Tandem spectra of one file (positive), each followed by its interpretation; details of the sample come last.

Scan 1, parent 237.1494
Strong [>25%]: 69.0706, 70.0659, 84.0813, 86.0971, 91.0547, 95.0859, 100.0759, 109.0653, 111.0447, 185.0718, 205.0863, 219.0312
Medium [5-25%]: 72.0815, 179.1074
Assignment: Low-mass fragments fit 111.0447 C6H7O2+, 91.0547 C7H7+, 86.0971 C5H12N+. RT 7.9 min.

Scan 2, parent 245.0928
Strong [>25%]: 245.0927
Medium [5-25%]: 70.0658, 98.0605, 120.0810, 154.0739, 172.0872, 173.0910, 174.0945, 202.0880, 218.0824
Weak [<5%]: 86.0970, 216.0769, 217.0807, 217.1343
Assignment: Neutral losses: HCN to 218.0824, HNCO to 202.0880. Ion formula probably C13H13N2O3+. A better scan would help confirm this. RT 7.9 min.

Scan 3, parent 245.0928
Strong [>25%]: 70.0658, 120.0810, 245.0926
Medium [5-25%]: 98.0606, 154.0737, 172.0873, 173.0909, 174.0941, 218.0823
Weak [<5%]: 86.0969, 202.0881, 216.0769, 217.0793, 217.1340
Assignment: Neutral losses: HCN to 218.0823, HNCO to 202.0881. Ion formula probably C13H13N2O3+. A better scan would help confirm this. RT 7.9 min.

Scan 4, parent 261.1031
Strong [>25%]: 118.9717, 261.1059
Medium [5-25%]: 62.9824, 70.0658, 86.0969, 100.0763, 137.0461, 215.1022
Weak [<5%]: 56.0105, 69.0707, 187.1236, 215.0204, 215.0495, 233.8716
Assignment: Low-mass fragments fit 100.0763 C5H10NO+, 86.0969 C5H12N+, 70.0658 C4H8N+. RT 7.9 min.

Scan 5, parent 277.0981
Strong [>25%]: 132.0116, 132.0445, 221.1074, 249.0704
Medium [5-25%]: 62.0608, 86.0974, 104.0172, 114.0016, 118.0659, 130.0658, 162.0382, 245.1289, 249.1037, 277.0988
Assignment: Neutral losses: CO to 249.1037. Low-mass fragments fit 130.0658 C9H8N+, 118.0659 C8H8N+, 62.0608 C2H8NO+. RT 7.9 min.

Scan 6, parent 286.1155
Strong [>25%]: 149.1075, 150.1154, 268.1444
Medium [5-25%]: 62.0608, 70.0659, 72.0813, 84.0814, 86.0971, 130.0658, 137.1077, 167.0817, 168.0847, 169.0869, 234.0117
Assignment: Low-mass fragments fit 169.0869 C9H13O3+, 149.1075 C9H13N2+, 86.0971 C5H12N+. RT 7.9 min.

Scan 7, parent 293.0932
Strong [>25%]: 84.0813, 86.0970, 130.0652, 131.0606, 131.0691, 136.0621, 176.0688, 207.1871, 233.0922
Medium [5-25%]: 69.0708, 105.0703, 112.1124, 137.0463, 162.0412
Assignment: Low-mass fragments fit 136.0621 C5H6N5+, 86.0970 C5H12N+, 84.0813 C5H10N+. RT 7.9 min.

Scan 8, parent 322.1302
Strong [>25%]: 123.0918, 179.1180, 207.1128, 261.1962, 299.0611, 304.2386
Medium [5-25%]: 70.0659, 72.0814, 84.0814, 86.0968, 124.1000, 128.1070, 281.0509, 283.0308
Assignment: Low-mass fragments fit 128.1070 C7H14NO+, 123.0918 C7H11N2+, 86.0968 C5H12N+. RT 8.0 min.

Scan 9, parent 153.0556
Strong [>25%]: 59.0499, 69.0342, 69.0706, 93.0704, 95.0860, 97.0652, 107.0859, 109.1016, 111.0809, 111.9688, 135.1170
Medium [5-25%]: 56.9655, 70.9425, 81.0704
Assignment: Low-mass fragments fit 97.0652 C6H9O+, 93.0704 C7H9+, 69.0342 C4H5O+. RT 8.0 min.

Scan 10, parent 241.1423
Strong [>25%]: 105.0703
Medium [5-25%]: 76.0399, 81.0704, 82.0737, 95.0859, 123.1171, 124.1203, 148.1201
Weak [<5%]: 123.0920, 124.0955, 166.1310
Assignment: Low-mass fragments fit 105.0703 C8H9+, 81.0704 C6H9+, 76.0399 C2H6NO2+. RT 8.0 min.

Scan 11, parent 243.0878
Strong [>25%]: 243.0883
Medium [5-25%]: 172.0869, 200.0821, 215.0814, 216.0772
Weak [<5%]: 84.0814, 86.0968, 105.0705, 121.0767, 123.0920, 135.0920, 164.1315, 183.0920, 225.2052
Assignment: Neutral losses: HCN to 216.0772, HNCO to 200.0821. Fragment formulas: 216.0772 C11H10N3O2+, 200.0821 C11H10N3O+, 172.0869 C10H10N3+. [M+H]+ of C12H10N4O2, probably lumichrome, Cc1cc2nc3[nH]c(=O)[nH]c(=O)c3nc2cc1C. Likely class: Pteridines and derivatives. RT 8.0 min.
Chance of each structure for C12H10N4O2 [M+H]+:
  lumichrome, Cc1cc2nc3[nH]c(=O)[nH]c(=O)c3nc2cc1C: 77%
  Cc1cc2nc3[nH]c(=O)c(=O)[nH]c3nc2cc1C: 4%
  1,8-dimethylbenzo[g]pteridine-2,4-dione, Cc1ccc2nc3c(=O)[nH]c(=O)n(C)c3nc2c1: 3%
  6,9-dimethyl-1H-benzo[g]pteridine-2,4-dione, Cc1ccc(C)c2nc3c(=O)[nH]c(=O)[nH]c3nc12: 3%
  other: 13%

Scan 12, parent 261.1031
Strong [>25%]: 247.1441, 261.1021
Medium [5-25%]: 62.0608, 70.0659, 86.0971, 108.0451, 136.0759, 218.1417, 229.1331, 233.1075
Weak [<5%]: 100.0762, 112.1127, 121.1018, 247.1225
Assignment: Low-mass fragments fit 108.0451 C6H6NO+, 86.0971 C5H12N+, 70.0659 C4H8N+. RT 8.0 min.

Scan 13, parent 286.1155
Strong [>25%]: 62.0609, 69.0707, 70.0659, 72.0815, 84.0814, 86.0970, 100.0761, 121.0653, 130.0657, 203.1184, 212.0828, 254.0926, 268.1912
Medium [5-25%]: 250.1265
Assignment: Low-mass fragments fit 86.0970 C5H12N+, 84.0814 C5H10N+, 70.0659 C4H8N+. RT 8.0 min.

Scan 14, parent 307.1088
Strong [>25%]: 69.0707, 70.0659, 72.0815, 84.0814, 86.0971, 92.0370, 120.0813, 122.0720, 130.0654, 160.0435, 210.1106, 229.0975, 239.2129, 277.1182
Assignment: Low-mass fragments fit 86.0971 C5H12N+, 84.0814 C5H10N+, 72.0815 C4H10N+. RT 8.0 min.

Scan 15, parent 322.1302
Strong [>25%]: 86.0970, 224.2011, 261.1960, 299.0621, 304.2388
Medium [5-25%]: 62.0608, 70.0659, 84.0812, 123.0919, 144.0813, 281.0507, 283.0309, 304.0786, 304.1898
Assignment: Low-mass fragments fit 123.0919 C7H11N2+, 86.0970 C5H12N+, 84.0812 C5H10N+. RT 8.0 min.

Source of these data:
Sample origin: Caenorhabditis elegans
MS platform: Q Exactive HF
Material: spent medium (exo-metabolome)
Method: MS2 acquisition: prm
Genotype: wild type (N2)
Dataset: Modular metabolite assembly in C. elegans depends on carboxylesterases and formation of lysosome-related organelles
